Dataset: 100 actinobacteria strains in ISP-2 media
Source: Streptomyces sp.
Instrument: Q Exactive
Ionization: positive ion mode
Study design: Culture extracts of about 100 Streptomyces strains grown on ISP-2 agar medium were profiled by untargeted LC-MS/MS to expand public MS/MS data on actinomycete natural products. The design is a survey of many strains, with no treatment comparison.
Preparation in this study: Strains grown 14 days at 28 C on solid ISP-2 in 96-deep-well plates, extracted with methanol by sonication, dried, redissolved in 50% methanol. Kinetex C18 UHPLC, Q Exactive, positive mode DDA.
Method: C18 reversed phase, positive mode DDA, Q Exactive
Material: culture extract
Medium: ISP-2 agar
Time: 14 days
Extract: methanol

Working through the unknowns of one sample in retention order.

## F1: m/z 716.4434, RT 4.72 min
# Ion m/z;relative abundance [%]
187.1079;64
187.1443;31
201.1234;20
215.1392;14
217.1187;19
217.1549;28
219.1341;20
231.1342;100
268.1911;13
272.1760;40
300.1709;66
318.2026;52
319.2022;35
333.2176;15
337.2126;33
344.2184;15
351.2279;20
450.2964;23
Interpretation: Unassigned.

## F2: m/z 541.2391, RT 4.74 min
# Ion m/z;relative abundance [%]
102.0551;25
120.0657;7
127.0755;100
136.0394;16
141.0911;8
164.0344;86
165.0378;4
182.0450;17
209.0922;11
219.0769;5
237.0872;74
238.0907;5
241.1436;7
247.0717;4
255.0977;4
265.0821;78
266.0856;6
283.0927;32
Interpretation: Formula candidates: C25H37N2O11+, score 0.66. If C25H37N2O11+: fragment formulas: 283.0927 C12H15N2O6+, 265.0821 C12H13N2O5+, 241.1436 C13H21O4+, 237.0872 C11H13N2O4+, 219.0769 C11H11N2O3+, 209.0922 C10H13N2O3+, 182.0450 C8H8NO4+, 164.0344 C8H6NO3+, 141.0911 C8H13O2+, 136.0394 C7H6NO2+, 127.0755 C7H11O2+, 120.0657 C4H10NO3+, 102.0551 C4H8NO2+.

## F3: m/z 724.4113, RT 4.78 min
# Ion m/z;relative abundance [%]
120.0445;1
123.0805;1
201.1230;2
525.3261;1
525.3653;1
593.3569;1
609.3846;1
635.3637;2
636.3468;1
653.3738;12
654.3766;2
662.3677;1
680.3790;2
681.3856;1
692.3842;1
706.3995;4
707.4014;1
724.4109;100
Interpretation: Mass differences fit H2O to 706.3995, CH4O to 692.3842. Small ions: 123.0805 C8H11O+.

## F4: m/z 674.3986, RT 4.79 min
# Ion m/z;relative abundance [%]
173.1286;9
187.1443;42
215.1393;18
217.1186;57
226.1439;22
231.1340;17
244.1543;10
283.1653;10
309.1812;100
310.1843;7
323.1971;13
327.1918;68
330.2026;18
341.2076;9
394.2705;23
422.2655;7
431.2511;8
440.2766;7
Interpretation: Ion formula probably C31H56N5O11+.
Assigned peaks: 173.1286 C8H17N2O2+ | 187.1443 C9H19N2O2+ | 215.1393 C10H19N2O3+ | 217.1186 C9H17N2O4+ | 226.1439 C12H20NO3+ | 231.1340 C10H19N2O4+ | 244.1543 C12H22NO4+ | 283.1653 C14H23N2O4+ | 309.1812 C16H25N2O4+ | 323.1971 C17H27N2O4+ | 327.1918 C16H27N2O5+ | 330.2026 C15H28N3O5+ | 341.2076 C17H29N2O5+ | 394.2705 C21H36N3O4+ | 422.2655 C22H36N3O5+ | 431.2511 C19H35N4O7+ | 440.2766 C22H38N3O6+

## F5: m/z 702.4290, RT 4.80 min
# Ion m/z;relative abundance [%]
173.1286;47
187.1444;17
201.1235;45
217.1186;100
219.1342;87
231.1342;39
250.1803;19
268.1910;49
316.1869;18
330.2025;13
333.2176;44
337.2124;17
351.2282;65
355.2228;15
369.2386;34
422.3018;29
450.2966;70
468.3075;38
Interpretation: Formula candidates: C33H60N5O11+, score 0.67. The first would be C33H59N5O11 as [M+H]+. If C33H60N5O11+: main product ions: 468.3075 C24H42N3O6+, 450.2966 C24H40N3O5+, 422.3018 C23H40N3O4+, 369.2386 C19H33N2O5+, 355.2228 C18H31N2O5+, 351.2282 C19H31N2O4+, 337.2124 C18H29N2O4+, 333.2176 C19H29N2O3+, 330.2025 C15H28N3O5+, 316.1869 C14H26N3O5+, 268.1910 C15H26NO3+, 250.1803 C15H24NO2+, 231.1342 C10H19N2O4+, 219.1342 C9H19N2O4+, 217.1186 C9H17N2O4+, 187.1444 C9H19N2O2+, 173.1286 C8H17N2O2+.

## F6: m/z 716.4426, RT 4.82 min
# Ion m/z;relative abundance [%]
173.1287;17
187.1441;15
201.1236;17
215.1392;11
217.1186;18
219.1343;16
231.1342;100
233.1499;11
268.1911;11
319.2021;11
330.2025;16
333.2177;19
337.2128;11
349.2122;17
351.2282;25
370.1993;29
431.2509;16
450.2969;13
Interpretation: Formula candidates: C34H62N5O11+, score 0.10. Small ions: 173.1287 C8H17N2O2+.

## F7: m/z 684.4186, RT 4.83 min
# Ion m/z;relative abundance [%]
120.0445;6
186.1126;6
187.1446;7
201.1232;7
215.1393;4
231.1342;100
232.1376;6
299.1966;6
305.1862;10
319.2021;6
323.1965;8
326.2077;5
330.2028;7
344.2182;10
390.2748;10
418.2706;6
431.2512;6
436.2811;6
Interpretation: Ion formula probably C33H58N5O10+.
Assigned peaks: 120.0445 C7H6NO+ | 186.1126 C9H16NO3+ | 187.1446 C9H19N2O2+ | 215.1393 C10H19N2O3+ | 231.1342 C10H19N2O4+ | 299.1966 C15H27N2O4+ | 305.1862 C17H25N2O3+ | 319.2021 C18H27N2O3+ | 323.1965 C17H27N2O4+ | 326.2077 C16H28N3O4+ | 330.2028 C15H28N3O5+ | 344.2182 C16H30N3O5+ | 390.2748 C22H36N3O3+ | 418.2706 C23H36N3O4+ | 431.2512 C19H35N4O7+ | 436.2811 C23H38N3O5+

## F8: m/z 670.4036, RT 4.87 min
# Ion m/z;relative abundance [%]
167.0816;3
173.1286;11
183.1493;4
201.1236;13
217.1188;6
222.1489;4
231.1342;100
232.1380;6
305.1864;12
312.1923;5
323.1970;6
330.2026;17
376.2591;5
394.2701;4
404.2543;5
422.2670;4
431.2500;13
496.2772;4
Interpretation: Formula candidates: C35H57N3NaO8+, score 0.82; C32H56N5O10+, score 0.10. The first would be C35H57N3O8 as [M+Na]+. If C35H57N3NaO8+: fragments: 496.2772 C26H39N3NaO5+, 422.2670 C25H37NNaO3+, 404.2543 C22H34N3O4+, 394.2701 C21H36N3O4+, 376.2591 C21H34N3O3+, 330.2026 C15H28N3O5+, 323.1970 C17H27N2O4+, 312.1923 C15H26N3O4+, 305.1864 C17H25N2O3+, 231.1342 C10H19N2O4+, 217.1188 C9H17N2O4+, 183.1493 C10H19N2O+, 173.1286 C8H17N2O2+.
